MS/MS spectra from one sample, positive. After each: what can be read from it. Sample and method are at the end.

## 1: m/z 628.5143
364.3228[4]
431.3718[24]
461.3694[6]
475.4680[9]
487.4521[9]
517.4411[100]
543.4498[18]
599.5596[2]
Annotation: Likely inorganic or metal-containing ion. This scan alone may not settle the call. Confidence 0.53. Observed at 2100 s.

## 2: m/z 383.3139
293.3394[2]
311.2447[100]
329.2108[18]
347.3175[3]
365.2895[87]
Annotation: The ion is C23H43O4+. This scan alone may not settle the call. Much of the strong signal is not assigned to this ion. Observed at 2108 s.

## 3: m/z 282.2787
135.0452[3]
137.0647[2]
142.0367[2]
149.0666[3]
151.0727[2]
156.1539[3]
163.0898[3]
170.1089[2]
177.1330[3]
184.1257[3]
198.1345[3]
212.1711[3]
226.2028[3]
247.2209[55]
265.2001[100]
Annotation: Best ion formula, uncertain: C18H36NO+. Much of the strong signal is not assigned to this ion. Observed at 2095 s.

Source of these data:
Species: Homo sapiens
Acquired on: LTQ Orbitrap Velos
Treatment: mock infection
Method: lipidomics, positive mode
Material: Calu-3 2B4 cells
Time: 18 hours
Title: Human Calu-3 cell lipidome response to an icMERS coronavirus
